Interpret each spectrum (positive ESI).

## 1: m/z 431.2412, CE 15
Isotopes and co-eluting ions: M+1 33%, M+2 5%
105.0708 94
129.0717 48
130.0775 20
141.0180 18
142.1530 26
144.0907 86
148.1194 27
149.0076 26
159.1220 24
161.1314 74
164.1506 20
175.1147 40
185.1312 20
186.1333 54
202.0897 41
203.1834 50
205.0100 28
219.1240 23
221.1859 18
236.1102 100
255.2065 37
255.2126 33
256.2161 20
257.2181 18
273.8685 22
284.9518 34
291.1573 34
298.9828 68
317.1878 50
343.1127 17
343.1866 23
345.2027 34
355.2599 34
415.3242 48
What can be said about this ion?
Composition C25H35O6+; not identified further. This scan alone may not settle the call. Some main peaks are unassigned, so the spectrum may be mixed. Elutes at 7.1 min.

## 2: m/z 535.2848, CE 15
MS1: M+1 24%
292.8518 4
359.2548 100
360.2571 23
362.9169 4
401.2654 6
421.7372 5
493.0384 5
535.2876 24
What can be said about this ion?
Ion C27H44NaO9+, likely [M+Na]+ of C27H44O9; structure open. Likely class: Steroids and steroid derivatives. This scan alone may not settle the call. Elutes at 6.9 min.
Peaks: 359.2548: C21H36NaO3+ loss of C6H8O6; 535.2876: precursor
Structure candidates for C27H44O9 [M+Na]+, most likely first: Pregnanetriol 3a-O-b-glucuronide, CC(O)C1(O)CCC2C3CCC4CC(OC5OC(C(=O)O)C(O)C(O)C5O)CCC4(C)C3CCC21C (0.08); CC(O)C1CCC2C3CC(O)C4CC(OC5OC(C(=O)O)C(O)C(O)C5O)CCC4(C)C3CCC12C (0.04); not listed (0.88)

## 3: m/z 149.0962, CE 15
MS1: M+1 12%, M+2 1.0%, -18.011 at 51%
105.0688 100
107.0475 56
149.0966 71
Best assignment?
Best ion formula, uncertain: C10H13O+. Possibly formed in the source. Elutes at 6.8 min.
Peaks: 105.0688: C8H9+ loss of C2H4O; 149.0966: precursor

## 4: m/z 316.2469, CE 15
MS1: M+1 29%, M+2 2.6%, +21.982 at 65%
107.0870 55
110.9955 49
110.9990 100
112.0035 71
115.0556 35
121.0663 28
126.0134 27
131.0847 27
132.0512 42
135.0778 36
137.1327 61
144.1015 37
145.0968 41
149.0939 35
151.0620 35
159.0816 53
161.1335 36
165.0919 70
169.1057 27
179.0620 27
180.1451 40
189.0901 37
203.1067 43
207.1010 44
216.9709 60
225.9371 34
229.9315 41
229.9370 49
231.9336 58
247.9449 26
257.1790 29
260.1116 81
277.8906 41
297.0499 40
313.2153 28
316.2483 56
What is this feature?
Best ion formula, uncertain: C17H34NO4+. This scan alone may not settle the call. Some main peaks are unassigned, so the spectrum may be mixed. Elutes at 6.8 min.

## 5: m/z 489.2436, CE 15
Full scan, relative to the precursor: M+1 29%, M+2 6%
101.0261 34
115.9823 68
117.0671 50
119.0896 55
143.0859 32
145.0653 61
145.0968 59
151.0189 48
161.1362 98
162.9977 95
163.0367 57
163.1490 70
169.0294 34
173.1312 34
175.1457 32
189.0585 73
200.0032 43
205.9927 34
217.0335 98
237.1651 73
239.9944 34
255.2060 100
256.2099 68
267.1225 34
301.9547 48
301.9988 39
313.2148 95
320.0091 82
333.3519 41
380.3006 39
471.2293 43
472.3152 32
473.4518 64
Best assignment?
Best ion formula, uncertain: C25H38NaO8+. This scan alone may not settle the call. Elutes at 7.1 min.

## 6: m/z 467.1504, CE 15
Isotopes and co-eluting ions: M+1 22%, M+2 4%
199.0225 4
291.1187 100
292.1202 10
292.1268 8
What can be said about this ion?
Best ion formula, uncertain: C20H28NaO11+. This scan alone may not settle the call. Elutes at 7.0 min.
Peaks: 291.1187: C14H20NaO5+ loss of C6H8O6

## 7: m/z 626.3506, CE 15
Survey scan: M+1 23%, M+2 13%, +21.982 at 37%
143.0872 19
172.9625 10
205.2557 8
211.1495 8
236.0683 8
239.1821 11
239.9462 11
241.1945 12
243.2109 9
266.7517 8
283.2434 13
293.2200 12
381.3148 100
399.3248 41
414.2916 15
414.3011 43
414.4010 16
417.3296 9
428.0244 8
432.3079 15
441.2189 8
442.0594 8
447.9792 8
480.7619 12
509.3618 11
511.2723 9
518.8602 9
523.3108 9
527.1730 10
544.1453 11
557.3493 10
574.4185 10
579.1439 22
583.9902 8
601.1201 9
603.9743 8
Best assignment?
Ion C32H52NO11+, likely [M+H]+ of C32H51NO11; structure open. This scan alone may not settle the call. Elutes at 6.9 min.
Peaks: 211.1495: C16H19+; 241.1945: C18H25+; 243.2109: C18H27+; 283.2434: C21H31+; 381.3148: C27H41O+; 399.3248: C27H43O2+; 414.3011: C26H40NO3+; 511.2723: C30H39O7+ loss of C2H13NO4; 523.3108: C25H47O11+ loss of C7H5N
Structure candidates for C32H51NO11 [M+H]+, most likely first: Glycochenodeoxycholic acid 3-glucuronide, CC(CCC(=O)NCC(=O)O)C1CCC2C3C(O)CC4CC(OC5OC(C(=O)O)C(O)C(O)C5O)CCC4(C)C3CCC12C (0.15); CC(CCC(=O)NCC(=O)O)C1CCC2C3CCC4CC(OC5OC(C(=O)O)C(O)C(O)C5O)CCC4(C)C3CC(O)C12C (in silico) (0.10); not listed (0.75)

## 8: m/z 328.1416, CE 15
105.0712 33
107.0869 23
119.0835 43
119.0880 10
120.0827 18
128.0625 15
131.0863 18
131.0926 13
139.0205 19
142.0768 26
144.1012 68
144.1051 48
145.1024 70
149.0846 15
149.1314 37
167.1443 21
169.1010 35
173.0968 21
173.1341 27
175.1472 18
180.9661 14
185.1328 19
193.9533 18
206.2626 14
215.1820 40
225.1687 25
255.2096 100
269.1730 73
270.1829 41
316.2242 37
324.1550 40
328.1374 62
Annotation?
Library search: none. No formula scored well. By mass alone: 167.1443 C11H19O+, 145.1024 C11H13+, 131.0863 C10H11+, 107.0869 C8H11+, 105.0712 C8H9+. The spectrum may be mixed. Elutes at 7.0 min.

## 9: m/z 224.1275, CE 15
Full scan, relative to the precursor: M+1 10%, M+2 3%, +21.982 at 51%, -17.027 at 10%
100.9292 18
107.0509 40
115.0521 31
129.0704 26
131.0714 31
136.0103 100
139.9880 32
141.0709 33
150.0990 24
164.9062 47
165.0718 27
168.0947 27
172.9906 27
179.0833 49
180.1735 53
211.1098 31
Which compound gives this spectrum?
Best ion formula, uncertain: C12H18NO3+. This scan alone may not settle the call. Some main peaks are unassigned, so the spectrum may be mixed. Elutes at 6.8 min.

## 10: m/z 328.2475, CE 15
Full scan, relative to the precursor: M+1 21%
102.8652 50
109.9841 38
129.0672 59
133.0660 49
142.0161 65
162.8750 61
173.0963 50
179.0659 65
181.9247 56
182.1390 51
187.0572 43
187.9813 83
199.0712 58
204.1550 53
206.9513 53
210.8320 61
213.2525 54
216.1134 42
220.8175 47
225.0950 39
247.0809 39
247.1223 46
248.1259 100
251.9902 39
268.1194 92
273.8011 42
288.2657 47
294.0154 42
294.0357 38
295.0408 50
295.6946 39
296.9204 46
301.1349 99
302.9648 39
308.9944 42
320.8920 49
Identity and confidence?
Best ion formula, uncertain: C18H34NO4+. This scan alone may not settle the call. Some main peaks are unassigned, so the spectrum may be mixed. Elutes at 7.1 min.

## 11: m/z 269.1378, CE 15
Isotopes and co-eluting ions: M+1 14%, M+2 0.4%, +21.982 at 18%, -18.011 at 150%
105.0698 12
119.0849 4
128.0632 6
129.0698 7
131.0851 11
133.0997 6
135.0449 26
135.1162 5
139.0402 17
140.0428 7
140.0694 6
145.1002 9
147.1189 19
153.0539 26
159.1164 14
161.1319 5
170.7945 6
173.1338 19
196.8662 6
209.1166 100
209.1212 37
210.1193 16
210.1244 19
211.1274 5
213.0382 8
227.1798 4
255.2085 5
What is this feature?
Best ion formula, uncertain: C14H21O5+. Elutes at 7.0 min.
Peaks: 105.0698: C8H9+ loss of C6H12O5; 119.0849: C9H11+ loss of C5H10O5; 129.0698: C10H9+ loss of C4H12O5; 131.0851: C10H11+ loss of C4H10O5; 135.0449: C8H7O2+ loss of C6H14O3; 135.1162: C10H15+ loss of C4H6O5; 139.0402: C7H7O3+ loss of C7H14O2; 145.1002: C11H13+ loss of C3H8O5; 153.0539: C8H9O3+ loss of C6H12O2; 159.1164: C12H15+ loss of C2H6O5; 161.1319: C12H17+ loss of C2H4O5; 173.1338: C13H17+ loss of CH4O5; 209.1166: C12H17O3+ loss of C2H4O2

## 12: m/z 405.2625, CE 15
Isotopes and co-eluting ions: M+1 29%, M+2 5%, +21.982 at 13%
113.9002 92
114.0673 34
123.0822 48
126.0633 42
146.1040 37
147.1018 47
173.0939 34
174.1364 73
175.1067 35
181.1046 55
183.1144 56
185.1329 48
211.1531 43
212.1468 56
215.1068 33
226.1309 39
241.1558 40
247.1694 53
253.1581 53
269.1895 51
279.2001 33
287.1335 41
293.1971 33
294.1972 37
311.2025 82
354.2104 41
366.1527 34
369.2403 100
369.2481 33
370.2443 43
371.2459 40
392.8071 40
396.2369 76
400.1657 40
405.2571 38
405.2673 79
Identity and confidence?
Best ion formula, uncertain: C24H37O5+. Some main peaks are unassigned, so the spectrum may be mixed. Elutes at 6.9 min.

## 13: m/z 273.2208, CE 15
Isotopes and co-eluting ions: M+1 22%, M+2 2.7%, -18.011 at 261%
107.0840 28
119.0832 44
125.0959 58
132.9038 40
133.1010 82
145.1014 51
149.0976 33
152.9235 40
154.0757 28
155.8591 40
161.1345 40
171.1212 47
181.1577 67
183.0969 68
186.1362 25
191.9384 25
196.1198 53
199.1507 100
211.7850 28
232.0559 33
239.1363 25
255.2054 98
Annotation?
Best ion formula, uncertain: C19H29O+. Some main peaks are unassigned, so the spectrum may be mixed. Elutes at 7.1 min.

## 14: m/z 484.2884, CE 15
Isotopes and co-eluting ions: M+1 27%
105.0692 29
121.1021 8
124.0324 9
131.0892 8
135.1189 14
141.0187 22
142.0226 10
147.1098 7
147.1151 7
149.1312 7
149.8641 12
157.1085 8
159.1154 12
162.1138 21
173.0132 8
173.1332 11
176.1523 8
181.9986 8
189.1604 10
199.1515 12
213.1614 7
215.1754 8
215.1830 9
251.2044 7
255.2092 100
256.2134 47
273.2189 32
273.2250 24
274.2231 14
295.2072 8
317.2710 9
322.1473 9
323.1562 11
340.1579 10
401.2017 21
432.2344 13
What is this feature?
Best ion formula, uncertain: C25H42NO8+. Elutes at 7.1 min.
Peaks: 105.0692: C8H9+; 121.1021: C9H13+; 141.0187: C6H5O4+; 149.1312: C11H17+; 162.1138: C7H16NO3+; 173.1332: C13H17+; 255.2092: C19H27+; 317.2710: C18H37O4+ loss of C7H5NO4; 322.1473: C13H24NO8+ loss of C12H18

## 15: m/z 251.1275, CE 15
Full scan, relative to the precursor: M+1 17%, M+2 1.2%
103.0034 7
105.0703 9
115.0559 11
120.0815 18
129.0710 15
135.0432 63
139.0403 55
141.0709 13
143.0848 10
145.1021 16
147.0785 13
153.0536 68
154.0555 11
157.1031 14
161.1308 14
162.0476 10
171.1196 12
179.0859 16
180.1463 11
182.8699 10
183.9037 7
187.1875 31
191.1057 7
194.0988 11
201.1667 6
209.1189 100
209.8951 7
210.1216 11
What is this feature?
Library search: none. Ranked ion formulas (unconfirmed): C14H19O4+ (score 0.79, explains 56%). If right, neutral C14H18O4, [M+H]+. If C14H19O4+: peaks explained: 209.1189 C12H17O3+, 191.1057 C12H15O2+, 179.0859 C14H11+, 153.0536 C8H9O3+, 145.1021 C11H13+, 143.0848 C11H11+, 141.0709 C11H9+, 139.0403 C7H7O3+, 135.0432 C8H7O2+, 129.0710 C10H9+, 105.0703 C8H9+, 103.0034 C3H3O4+. Elutes at 7.0 min.

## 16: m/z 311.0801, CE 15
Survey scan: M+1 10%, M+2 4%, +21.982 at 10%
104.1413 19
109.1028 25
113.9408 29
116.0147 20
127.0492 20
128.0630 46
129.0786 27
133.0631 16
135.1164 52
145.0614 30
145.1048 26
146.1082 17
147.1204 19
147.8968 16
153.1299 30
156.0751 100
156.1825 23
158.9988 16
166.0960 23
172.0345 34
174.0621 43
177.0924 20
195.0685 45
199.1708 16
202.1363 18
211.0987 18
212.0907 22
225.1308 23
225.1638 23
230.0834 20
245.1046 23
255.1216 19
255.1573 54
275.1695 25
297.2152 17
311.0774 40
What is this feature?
Best ion formula, uncertain: C12H15N4O4S+. Elutes at 6.8 min.

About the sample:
MS platform: Waters SYNAPT G2-S
